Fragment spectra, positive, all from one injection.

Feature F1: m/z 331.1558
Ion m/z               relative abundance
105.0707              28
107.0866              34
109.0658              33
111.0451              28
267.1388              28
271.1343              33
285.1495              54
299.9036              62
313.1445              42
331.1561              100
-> Ion C19H23O5+, likely [M+H]+ of C19H22O5; structure open. Estimated probability 0.84. Elutes at 393 s.
Fragment ions: m/z 105.0707 C8H9+; m/z 107.0866 C8H11+; m/z 109.0658 C7H9O+; m/z 111.0451 C6H7O2+; m/z 267.1388 C18H19O2+ loss of CH2O2 + H2O; m/z 271.1343 C17H19O3+ loss of C2H4O2; m/z 285.1495 C18H21O3+ loss of CH2O2; m/z 313.1445 C19H21O4+ loss of H2O; m/z 331.1561 precursor

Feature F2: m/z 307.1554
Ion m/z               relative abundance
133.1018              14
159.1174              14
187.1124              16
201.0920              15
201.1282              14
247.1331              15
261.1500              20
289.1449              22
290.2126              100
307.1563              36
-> Ion C17H23O5+, likely [M+H]+ of C17H22O5; structure open. Estimated probability 0.77. Elutes at 394 s.
Fragment ions: m/z 159.1174 C12H15+; m/z 187.1124 C13H15O+; m/z 201.0920 C13H13O2+; m/z 201.1282 C14H17O+; m/z 247.1331 C15H19O3+ loss of C2H4O2; m/z 261.1500 C16H21O3+ loss of CH2O2; m/z 289.1449 C17H21O4+ loss of H2O; m/z 307.1563 precursor

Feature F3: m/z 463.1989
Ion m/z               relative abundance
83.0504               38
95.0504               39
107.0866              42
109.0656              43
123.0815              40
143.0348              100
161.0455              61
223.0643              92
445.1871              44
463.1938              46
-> Tentative composition C24H31O9+. Estimated probability 0.88. Elutes at 394 s.
Fragment ions: m/z 83.0504 C5H7O+; m/z 95.0504 C6H7O+; m/z 107.0866 C8H11+; m/z 109.0656 C7H9O+; m/z 143.0348 C6H7O4+; m/z 161.0455 C6H9O5+; m/z 445.1871 C24H29O8+ loss of H2O; m/z 463.1938 precursor

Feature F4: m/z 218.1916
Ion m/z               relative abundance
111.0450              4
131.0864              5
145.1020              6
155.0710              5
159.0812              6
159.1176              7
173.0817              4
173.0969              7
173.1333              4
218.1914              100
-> Tentative composition C15H24N+. Elutes at 399 s.

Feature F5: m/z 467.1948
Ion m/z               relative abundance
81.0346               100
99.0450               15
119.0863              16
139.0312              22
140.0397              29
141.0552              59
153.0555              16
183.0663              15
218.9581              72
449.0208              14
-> Ion C23H31O10+, likely [M+H]+ of C23H30O10; structure open. Estimated probability 0.73. Elutes at 402 s.
Fragment ions: m/z 81.0346 C5H5O+; m/z 99.0450 C5H7O2+; m/z 119.0863 C9H11+; m/z 141.0552 C7H9O3+; m/z 153.0555 C8H9O3+; m/z 183.0663 C9H11O4+

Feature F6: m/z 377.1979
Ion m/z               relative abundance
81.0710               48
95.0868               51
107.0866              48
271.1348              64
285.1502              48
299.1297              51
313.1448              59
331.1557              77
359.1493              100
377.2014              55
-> Ion C21H29O6+, likely [M+H]+ of C21H28O6; structure open. Estimated probability 0.78. Elutes at 405 s.
Fragment ions: m/z 81.0710 C6H9+; m/z 95.0868 C7H11+; m/z 107.0866 C8H11+; m/z 271.1348 C17H19O3+; m/z 285.1502 C18H21O3+ loss of C3H8O3; m/z 299.1297 C18H19O4+ loss of C3H10O2; m/z 313.1448 C19H21O4+ loss of C2H8O2; m/z 331.1557 C19H23O5+ loss of C2H6O; m/z 377.2014 precursor

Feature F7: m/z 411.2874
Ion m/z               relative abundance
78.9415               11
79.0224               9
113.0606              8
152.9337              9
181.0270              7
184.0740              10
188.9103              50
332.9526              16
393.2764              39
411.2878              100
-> Tentative composition C22H39N2O5+. A better scan would help confirm this. Elutes at 406 s.

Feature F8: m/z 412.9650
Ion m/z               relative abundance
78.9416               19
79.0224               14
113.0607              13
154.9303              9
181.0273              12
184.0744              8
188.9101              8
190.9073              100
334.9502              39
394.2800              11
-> Fragments with one fitting formula: 113.0607 C6H9O2+. Elutes at 406 s.

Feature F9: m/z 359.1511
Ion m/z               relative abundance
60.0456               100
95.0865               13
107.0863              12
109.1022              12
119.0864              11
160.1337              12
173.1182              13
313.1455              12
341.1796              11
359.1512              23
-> Ion C20H23O6+, likely [M+H]+ of C20H22O6; structure open. Elutes at 407 s.

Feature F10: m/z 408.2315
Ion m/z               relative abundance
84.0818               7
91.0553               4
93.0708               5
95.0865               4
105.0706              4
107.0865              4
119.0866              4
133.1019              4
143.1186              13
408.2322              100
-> Fragments with one fitting formula: 119.0866 C9H11+, 107.0865 C8H11+, 105.0706 C8H9+, 95.0865 C7H11+, 93.0708 C7H9+, 91.0553 C7H7+, 84.0818 C5H10N+. Ranked ion formulas (unconfirmed): C24H30N3O3+ 0.09. Elutes at 407 s.

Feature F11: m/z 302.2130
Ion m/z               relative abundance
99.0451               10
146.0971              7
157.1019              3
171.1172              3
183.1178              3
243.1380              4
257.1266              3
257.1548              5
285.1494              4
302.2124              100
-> Tentative composition C19H28NO2+. Estimated probability 0.75. Elutes at 409 s.
Fragment ions: m/z 99.0451 C5H7O2+; m/z 146.0971 C10H12N+; m/z 157.1019 C12H13+; m/z 171.1172 C13H15+; m/z 183.1178 C14H15+; m/z 243.1380 C16H19O2+ loss of C3H9N; m/z 257.1548 C17H21O2+ loss of C2H7N; m/z 302.2124 precursor

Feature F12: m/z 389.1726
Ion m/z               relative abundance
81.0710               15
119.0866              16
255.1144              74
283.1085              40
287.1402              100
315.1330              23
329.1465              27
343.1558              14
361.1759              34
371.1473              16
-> Tentative composition C20H25N2O6+. Estimated probability 0.55. Elutes at 410 s.
Fragment ions: m/z 81.0710 C6H9+; m/z 119.0866 C9H11+; m/z 255.1144 C15H15N2O2+; m/z 283.1085 C16H15N2O3+; m/z 287.1402 C16H19N2O3+; m/z 361.1759 C19H25N2O5+ loss of CO
Possible structures for C20H24N2O6 [M+H]+ (probability): COC(=O)CCc1c(-c2[nH]c(C=O)c(C)c2CCC(=O)OC)[nH]c(C=O)c1C 9%; COC(=O)CCc1c(C=O)[nH]c(-c2[nH]c(C=O)c(CCC(=O)OC)c2C)c1C 9%; not listed 82%

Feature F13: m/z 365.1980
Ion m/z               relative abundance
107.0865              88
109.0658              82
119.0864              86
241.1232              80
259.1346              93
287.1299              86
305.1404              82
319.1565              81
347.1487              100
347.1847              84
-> Ion C20H29O6+, likely [M+H]+ of C20H28O6; structure open. Estimated probability 0.75. Elutes at 412 s.
Fragment ions: m/z 107.0865 C8H11+; m/z 109.0658 C7H9O+; m/z 119.0864 C9H11+; m/z 259.1346 C16H19O3+; m/z 287.1299 C17H19O4+ loss of C3H10O2; m/z 305.1404 C17H21O5+ loss of C3H8O; m/z 319.1565 C18H23O5+ loss of C2H6O

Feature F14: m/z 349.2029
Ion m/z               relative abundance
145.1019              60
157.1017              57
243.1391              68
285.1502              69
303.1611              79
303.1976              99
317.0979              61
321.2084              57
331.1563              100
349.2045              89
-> Ion C20H29O5+, likely [M+H]+ of C20H28O5; structure open. Estimated probability 0.86. Elutes at 413 s.
Fragment ions: m/z 145.1019 C11H13+; m/z 157.1017 C12H13+; m/z 243.1391 C16H19O2+; m/z 285.1502 C18H21O3+ loss of C2H8O2; m/z 303.1611 C18H23O4+ loss of C2H6O; m/z 303.1976 C19H27O3+ loss of CH2O2; m/z 321.2084 C19H29O4+ loss of CO; m/z 349.2045 precursor

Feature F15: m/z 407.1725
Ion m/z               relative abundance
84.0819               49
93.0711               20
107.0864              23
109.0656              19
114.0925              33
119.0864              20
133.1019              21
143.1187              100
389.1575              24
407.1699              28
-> Fragments with one fitting formula: 119.0864 C9H11+, 114.0925 C6H12NO+, 109.0656 C7H9O+, 107.0864 C8H11+, 93.0711 C7H9+, 84.0819 C5H10N+. Elutes at 415 s.

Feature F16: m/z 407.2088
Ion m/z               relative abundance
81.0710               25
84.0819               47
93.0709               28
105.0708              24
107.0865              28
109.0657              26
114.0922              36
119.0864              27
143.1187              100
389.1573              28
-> Ranked ion formulas (unconfirmed): C21H26F3N4O+ 0.54. If right, neutral C21H25F3N4O, [M+H]+. Under C21H26F3N4O+: main product ions: 143.1187 C7H15N2O+, 119.0864 C9H11+, 114.0922 C6H12NO+, 109.0657 C7H9O+, 84.0819 C5H10N+, 81.0710 C6H9+. Elutes at 416 s.

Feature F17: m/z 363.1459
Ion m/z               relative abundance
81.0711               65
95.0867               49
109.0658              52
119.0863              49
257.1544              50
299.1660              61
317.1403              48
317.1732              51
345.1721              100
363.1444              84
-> Ion C19H23O7+, likely [M+H]+ of C19H22O7; structure open. Estimated probability 0.86. Elutes at 416 s.
Fragment ions: m/z 81.0711 C6H9+; m/z 95.0867 C7H11+; m/z 109.0658 C7H9O+; m/z 119.0863 C9H11+; m/z 257.1544 C17H21O2+; m/z 317.1403 C18H21O5+ loss of CH2O2; m/z 363.1444 precursor
Possible structures for C19H22O7 [M+H]+ (probability): Nagilactone C, CC(C)c1oc(=O)cc2c1C(O)C1OC(=O)C3(C)C(O)C4OC4C2(C)C13 14%; CC1C(=O)OC2CC34C5OC(=O)C3(OC3OC(=O)C(C)C34C(C)C5C)C21 4%; not listed 82%

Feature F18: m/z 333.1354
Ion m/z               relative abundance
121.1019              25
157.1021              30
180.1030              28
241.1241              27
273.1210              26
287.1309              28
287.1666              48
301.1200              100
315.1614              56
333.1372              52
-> Tentative composition C18H21O6+. Estimated probability 0.75. Elutes at 416 s.
Fragment ions: m/z 157.1021 C12H13+; m/z 241.1241 C16H17O2+ loss of C2H4O4; m/z 287.1309 C17H19O4+ loss of CH2O2; m/z 333.1372 precursor

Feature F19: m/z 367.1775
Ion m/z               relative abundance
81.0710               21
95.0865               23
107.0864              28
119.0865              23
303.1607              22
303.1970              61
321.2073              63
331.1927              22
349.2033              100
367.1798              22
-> Ion C19H27O7+, likely [M+H]+ of C19H26O7; structure open. Estimated probability 0.78. Elutes at 419 s.
Fragment ions: m/z 81.0710 C6H9+; m/z 95.0865 C7H11+; m/z 107.0864 C8H11+; m/z 119.0865 C9H11+; m/z 303.1607 C18H23O4+ loss of CH2O2 + H2O; m/z 367.1798 precursor

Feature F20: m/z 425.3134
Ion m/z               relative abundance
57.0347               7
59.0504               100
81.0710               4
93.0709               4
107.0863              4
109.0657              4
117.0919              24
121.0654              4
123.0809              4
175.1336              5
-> [M+H]+ of C21H44O8, probably PPG (7), CC(O)COC(C)COC(C)COC(C)COC(C)COC(C)COC(C)CO. Likely class: Organooxygen compounds. Estimated probability 0.78. Elutes at 420 s.
Fragment ions: m/z 57.0347 C3H5O+; m/z 59.0504 C3H7O+; m/z 81.0710 C6H9+; m/z 107.0863 C8H11+; m/z 109.0657 C7H9O+; m/z 117.0919 C6H13O2+; m/z 175.1336 C9H19O3+
Possible structures for C21H44O8 [M+H]+ (probability): PPG (7), CC(O)COC(C)COC(C)COC(C)COC(C)COC(C)COC(C)CO 78%; not listed 22%

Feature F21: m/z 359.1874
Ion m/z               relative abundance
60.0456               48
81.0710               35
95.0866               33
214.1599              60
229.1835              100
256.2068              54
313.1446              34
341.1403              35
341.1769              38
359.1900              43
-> Ion C21H27O5+, likely [M+H]+ of C21H26O5; structure open. Estimated probability 0.84. Elutes at 421 s.
Fragment ions: m/z 81.0710 C6H9+; m/z 95.0866 C7H11+; m/z 313.1446 C19H21O4+ loss of C2H6O; m/z 341.1769 C21H25O4+ loss of H2O; m/z 359.1900 precursor

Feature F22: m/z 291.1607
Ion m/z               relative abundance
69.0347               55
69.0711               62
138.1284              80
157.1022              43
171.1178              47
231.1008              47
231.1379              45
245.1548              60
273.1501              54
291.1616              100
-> Ion C17H23O4+, likely [M+H]+ of C17H22O4; structure open. Estimated probability 0.84. Elutes at 423 s.
Fragment ions: m/z 69.0347 C4H5O+; m/z 69.0711 C5H9+; m/z 157.1022 C12H13+; m/z 171.1178 C13H15+; m/z 245.1548 C16H21O2+ loss of CH2O2; m/z 273.1501 C17H21O3+ loss of H2O; m/z 291.1616 precursor

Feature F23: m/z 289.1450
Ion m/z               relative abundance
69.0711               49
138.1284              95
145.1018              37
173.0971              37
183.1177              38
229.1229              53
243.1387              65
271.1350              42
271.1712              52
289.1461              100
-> The ion is C17H21O4+. Estimated probability 1.00. Elutes at 425 s.
Fragment ions: m/z 69.0711 C5H9+; m/z 145.1018 C11H13+; m/z 173.0971 C12H13O+; m/z 183.1177 C14H15+; m/z 229.1229 C15H17O2+ loss of C2H4O2; m/z 243.1387 C16H19O2+ loss of CH2O2; m/z 271.1350 C17H19O3+ loss of H2O; m/z 289.1461 precursor

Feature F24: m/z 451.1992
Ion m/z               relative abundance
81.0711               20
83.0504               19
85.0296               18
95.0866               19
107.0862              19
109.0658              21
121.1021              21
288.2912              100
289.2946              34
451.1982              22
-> Ion C23H31O9+, likely [M+H]+ of C23H30O9; structure open. Estimated probability 0.90. Elutes at 425 s.
Fragment ions: m/z 81.0711 C6H9+; m/z 83.0504 C5H7O+; m/z 85.0296 C4H5O2+; m/z 95.0866 C7H11+; m/z 107.0862 C8H11+; m/z 109.0658 C7H9O+; m/z 451.1982 precursor

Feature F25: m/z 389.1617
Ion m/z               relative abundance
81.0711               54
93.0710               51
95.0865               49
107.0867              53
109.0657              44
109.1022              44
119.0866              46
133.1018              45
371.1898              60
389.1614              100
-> Tentative composition C21H25O7+. Estimated probability 0.82. Elutes at 428 s.
Fragment ions: m/z 81.0711 C6H9+; m/z 93.0710 C7H9+; m/z 95.0865 C7H11+; m/z 107.0867 C8H11+; m/z 109.0657 C7H9O+; m/z 109.1022 C8H13+; m/z 119.0866 C9H11+; m/z 389.1614 precursor

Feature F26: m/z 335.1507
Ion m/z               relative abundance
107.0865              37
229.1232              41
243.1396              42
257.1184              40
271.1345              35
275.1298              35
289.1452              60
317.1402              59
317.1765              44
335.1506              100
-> Ion C18H23O6+, likely [M+H]+ of C18H22O6; structure open. Estimated probability 0.70. Elutes at 428 s.
Fragment ions: m/z 107.0865 C8H11+; m/z 229.1232 C15H17O2+; m/z 243.1396 C16H19O2+ loss of C2H4O4; m/z 257.1184 C16H17O3+ loss of C2H6O3; m/z 271.1345 C17H19O3+ loss of CH2O2 + H2O; m/z 275.1298 C16H19O4+ loss of C2H4O2; m/z 289.1452 C17H21O4+ loss of CH2O2; m/z 317.1402 C18H21O5+ loss of H2O; m/z 335.1506 precursor

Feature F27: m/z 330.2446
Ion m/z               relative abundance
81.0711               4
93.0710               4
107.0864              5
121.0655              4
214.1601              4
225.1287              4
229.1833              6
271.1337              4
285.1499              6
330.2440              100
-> Tentative composition C21H32NO2+. Estimated probability 0.58. Elutes at 429 s.
Fragment ions: m/z 81.0711 C6H9+; m/z 93.0710 C7H9+; m/z 107.0864 C8H11+; m/z 121.0655 C8H9O+; m/z 214.1601 C15H20N+; m/z 229.1833 C16H23N+•; m/z 330.2440 precursor

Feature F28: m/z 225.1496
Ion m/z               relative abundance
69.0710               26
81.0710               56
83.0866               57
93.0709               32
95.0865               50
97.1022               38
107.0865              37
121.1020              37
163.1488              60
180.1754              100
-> The ion is C13H21O3+. Estimated probability 0.98. Elutes at 434 s.
Fragment ions: m/z 69.0710 C5H9+; m/z 81.0710 C6H9+; m/z 83.0866 C6H11+; m/z 93.0709 C7H9+; m/z 95.0865 C7H11+; m/z 97.1022 C7H13+; m/z 107.0865 C8H11+; m/z 163.1488 C12H19+ loss of CH2O3

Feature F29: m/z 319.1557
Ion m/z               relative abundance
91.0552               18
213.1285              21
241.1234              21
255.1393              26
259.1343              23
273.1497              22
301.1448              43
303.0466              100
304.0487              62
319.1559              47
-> Ion C18H23O5+, likely [M+H]+ of C18H22O5; structure open. Estimated probability 0.89. Elutes at 436 s.
Fragment ions: m/z 91.0552 C7H7+; m/z 213.1285 C15H17O+; m/z 241.1234 C16H17O2+ loss of C2H6O3; m/z 255.1393 C17H19O2+ loss of CH2O2 + H2O; m/z 259.1343 C16H19O3+ loss of C2H4O2; m/z 273.1497 C17H21O3+ loss of CH2O2; m/z 301.1448 C18H21O4+ loss of H2O; m/z 319.1559 precursor

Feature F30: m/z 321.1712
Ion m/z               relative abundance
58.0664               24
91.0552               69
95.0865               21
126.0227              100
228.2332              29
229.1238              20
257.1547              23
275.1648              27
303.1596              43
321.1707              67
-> Ion C18H25O5+, likely [M+H]+ of C18H24O5; structure open. Estimated probability 0.93. Elutes at 436 s.
Fragment ions: m/z 91.0552 C7H7+; m/z 95.0865 C7H11+; m/z 229.1238 C15H17O2+ loss of C3H8O3; m/z 257.1547 C17H21O2+ loss of CH2O2 + H2O; m/z 275.1648 C17H23O3+ loss of CH2O2; m/z 303.1596 C18H23O4+ loss of H2O; m/z 321.1707 precursor

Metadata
Source given for the study: environmental samples
Study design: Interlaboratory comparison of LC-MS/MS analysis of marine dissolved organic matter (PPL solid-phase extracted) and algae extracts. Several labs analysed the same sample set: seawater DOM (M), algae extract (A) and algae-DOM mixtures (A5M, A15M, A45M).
Material: algae extract 45% in marine DOM
Method: laboratory 12
Extract: PPL solid-phase extraction
Dataset: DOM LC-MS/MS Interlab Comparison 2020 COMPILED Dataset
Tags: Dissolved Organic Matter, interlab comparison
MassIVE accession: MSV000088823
